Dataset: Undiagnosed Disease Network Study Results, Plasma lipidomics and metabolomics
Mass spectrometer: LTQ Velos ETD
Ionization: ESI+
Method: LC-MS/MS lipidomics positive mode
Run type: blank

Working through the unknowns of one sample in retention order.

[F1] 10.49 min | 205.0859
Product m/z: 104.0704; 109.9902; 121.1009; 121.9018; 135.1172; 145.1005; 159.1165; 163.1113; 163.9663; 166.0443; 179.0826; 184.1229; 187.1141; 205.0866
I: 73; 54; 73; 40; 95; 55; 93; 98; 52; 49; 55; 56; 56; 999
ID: Ion formula probably C12H13O3+. A better scan would help confirm this.

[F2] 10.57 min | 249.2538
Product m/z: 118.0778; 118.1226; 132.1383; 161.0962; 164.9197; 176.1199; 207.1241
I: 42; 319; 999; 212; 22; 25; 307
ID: Low-mass fragments fit 132.1383 C7H18NO+, 118.1226 C6H16NO+. No formula scored well. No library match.

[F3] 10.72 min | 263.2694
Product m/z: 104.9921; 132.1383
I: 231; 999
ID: Ion formula probably C14H35N2O2+. A better scan would help confirm this. Estimated probability 0.73.
Fragment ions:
- m/z 132.1383 C7H18NO+

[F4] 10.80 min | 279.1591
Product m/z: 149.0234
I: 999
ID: Likely formula C16H22O4 ([M+H]+, ion C16H23O4+). Class: Benzene and substituted derivatives. Estimated probability 0.85.
Fragment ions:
- m/z 149.0234 C8H5O3+
Ranked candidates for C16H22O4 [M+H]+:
- Diisobutyl phthalate, CC(C)COC(=O)c1ccccc1C(=O)OCC(C)C: 0.26
- Octyl hydrogen phthalate, CCCCCCCCOC(=O)c1ccccc1C(=O)O: 0.06
- Dibutyl phthalate, CCCCOC(=O)c1ccccc1C(=O)OCCCC: 0.06
- none of these: 0.62

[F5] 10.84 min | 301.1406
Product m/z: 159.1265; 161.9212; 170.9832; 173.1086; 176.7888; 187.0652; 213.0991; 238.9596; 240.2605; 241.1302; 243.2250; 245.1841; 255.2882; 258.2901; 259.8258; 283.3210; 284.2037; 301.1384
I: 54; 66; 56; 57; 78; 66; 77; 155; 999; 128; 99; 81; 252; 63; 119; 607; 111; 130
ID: Ion formula probably C16H22NaO4+. A better scan would help confirm this. Much of the strong signal is not assigned to this ion.

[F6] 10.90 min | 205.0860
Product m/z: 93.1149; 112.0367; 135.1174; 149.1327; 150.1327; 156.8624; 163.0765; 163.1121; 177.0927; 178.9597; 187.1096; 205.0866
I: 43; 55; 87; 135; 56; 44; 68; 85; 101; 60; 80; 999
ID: Ion formula probably C12H13O3+. A better scan would help confirm this.

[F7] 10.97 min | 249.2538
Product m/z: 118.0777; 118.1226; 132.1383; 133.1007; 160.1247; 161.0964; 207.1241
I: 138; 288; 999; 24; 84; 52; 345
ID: Low-mass fragments fit 132.1383 C7H18NO+, 118.1226 C6H16NO+. No formula scored well. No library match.

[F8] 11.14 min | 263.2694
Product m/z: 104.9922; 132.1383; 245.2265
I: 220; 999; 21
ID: Ion formula probably C14H35N2O2+. Estimated probability 0.74.
Fragment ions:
- m/z 132.1383 C7H18NO+

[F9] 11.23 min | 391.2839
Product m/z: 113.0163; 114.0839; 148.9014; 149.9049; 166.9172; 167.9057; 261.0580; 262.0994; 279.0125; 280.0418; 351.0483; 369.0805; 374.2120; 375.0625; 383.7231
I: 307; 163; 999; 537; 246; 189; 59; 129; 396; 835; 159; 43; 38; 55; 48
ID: Ion formula probably C24H39O4+. A better scan would help confirm this. Much of the strong signal is not assigned to this ion.

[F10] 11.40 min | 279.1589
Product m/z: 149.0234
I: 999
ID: Likely formula C16H22O4 ([M+H]+, ion C16H23O4+). Class: Benzene and substituted derivatives. A better scan would help confirm this. Estimated probability 0.91.
Fragment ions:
- m/z 149.0234 C8H5O3+
Ranked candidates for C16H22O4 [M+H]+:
- Dibutyl phthalate, CCCCOC(=O)c1ccccc1C(=O)OCCCC: 0.30
- Diisobutyl phthalate, CC(C)COC(=O)c1ccccc1C(=O)OCC(C)C: 0.10
- MEHP, CCCCC(CC)COC(=O)c1ccccc1C(=O)O: 0.07
- Octyl hydrogen phthalate, CCCCCCCCOC(=O)c1ccccc1C(=O)O: 0.05
- none of these: 0.48

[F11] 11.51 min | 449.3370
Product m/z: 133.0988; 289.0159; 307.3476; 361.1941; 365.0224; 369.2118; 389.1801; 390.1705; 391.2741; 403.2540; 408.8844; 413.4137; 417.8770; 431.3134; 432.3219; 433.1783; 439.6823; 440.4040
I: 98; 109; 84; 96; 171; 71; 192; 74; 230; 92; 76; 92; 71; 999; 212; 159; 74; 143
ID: Ion formula probably C26H45N2O4+. A better scan would help confirm this. Much of the strong signal is not assigned to this ion.

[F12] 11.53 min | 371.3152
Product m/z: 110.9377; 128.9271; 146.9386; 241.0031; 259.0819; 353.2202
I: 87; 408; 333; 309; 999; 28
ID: Composition C22H43O4+; not identified further. A better scan would help confirm this. Much of the strong signal is not assigned to this ion.

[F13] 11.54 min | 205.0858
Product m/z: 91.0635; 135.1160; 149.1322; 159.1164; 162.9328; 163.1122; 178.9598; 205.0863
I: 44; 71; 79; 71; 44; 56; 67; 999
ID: Ion formula probably C12H13O3+. A better scan would help confirm this.

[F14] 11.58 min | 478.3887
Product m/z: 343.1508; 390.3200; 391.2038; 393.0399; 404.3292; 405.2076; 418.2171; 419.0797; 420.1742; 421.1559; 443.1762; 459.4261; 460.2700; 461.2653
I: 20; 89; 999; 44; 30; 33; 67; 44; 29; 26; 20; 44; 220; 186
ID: Ion formula probably C29H52NO4+. A better scan would help confirm this. Much of the strong signal is not assigned to this ion.

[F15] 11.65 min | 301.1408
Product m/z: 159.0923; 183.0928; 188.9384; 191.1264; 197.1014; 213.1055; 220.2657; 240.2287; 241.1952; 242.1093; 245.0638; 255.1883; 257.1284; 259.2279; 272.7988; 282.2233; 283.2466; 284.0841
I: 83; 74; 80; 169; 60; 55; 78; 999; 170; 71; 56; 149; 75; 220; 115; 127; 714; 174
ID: Ion formula probably C16H22NaO4+. A better scan would help confirm this. Much of the strong signal is not assigned to this ion.

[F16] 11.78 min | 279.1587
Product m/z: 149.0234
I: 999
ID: Likely formula C16H22O4 ([M+H]+, ion C16H23O4+). A better scan would help confirm this. Estimated probability 0.78.
Fragment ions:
- m/z 149.0234 C8H5O3+
Ranked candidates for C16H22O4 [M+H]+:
- Dibutyl phthalate, CCCCOC(=O)c1ccccc1C(=O)OCCCC: 0.13
- Octyl hydrogen phthalate, CCCCCCCCOC(=O)c1ccccc1C(=O)O: 0.04
- none of these: 0.83

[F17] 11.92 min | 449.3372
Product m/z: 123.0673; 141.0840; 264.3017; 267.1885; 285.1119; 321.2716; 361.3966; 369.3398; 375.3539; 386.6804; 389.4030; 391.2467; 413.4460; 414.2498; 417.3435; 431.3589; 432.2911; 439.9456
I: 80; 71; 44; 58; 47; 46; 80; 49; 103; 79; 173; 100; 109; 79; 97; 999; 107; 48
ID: Ion formula probably C26H45N2O4+. A better scan would help confirm this. Much of the strong signal is not assigned to this ion.

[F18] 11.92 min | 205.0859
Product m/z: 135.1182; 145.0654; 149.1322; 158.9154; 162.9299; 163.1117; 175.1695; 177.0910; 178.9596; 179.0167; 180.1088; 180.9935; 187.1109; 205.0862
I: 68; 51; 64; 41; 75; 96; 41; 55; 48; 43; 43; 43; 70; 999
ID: Ion formula probably C12H13O3+. A better scan would help confirm this.

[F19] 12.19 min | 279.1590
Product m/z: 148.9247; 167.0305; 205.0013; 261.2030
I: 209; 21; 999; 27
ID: Composition C16H23O4+; not identified further. A better scan would help confirm this. Much of the strong signal is not assigned to this ion.

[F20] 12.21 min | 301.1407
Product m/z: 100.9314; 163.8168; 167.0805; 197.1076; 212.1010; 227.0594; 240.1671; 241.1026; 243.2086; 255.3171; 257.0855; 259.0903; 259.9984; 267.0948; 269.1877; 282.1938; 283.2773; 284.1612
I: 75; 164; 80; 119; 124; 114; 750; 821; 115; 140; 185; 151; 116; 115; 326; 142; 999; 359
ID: Ion formula probably C16H22NaO4+. A better scan would help confirm this. Much of the strong signal is not assigned to this ion.

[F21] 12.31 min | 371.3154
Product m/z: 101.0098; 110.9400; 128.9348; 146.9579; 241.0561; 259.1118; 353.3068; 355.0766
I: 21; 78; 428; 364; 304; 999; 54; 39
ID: Composition C22H43O4+; not identified further. A better scan would help confirm this. Much of the strong signal is not assigned to this ion.

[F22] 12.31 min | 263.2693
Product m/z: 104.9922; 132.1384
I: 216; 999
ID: Ion formula probably C14H35N2O2+. Estimated probability 0.74.
Fragment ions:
- m/z 132.1384 C7H18NO+

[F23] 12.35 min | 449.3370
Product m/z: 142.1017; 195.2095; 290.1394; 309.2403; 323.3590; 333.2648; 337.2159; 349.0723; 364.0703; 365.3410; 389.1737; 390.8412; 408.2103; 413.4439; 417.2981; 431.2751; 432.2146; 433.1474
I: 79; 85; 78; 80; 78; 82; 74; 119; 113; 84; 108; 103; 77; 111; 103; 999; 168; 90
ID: Ion formula probably C26H45N2O4+. A better scan would help confirm this. Much of the strong signal is not assigned to this ion.

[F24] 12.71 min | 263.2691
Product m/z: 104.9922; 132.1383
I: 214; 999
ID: Ion formula probably C14H35N2O2+. Estimated probability 0.74.
Fragment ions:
- m/z 132.1383 C7H18NO+

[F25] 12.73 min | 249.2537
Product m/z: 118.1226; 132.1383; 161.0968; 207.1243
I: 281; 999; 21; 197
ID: Low-mass fragments fit 132.1383 C7H18NO+, 118.1226 C6H16NO+. No formula scored well. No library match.
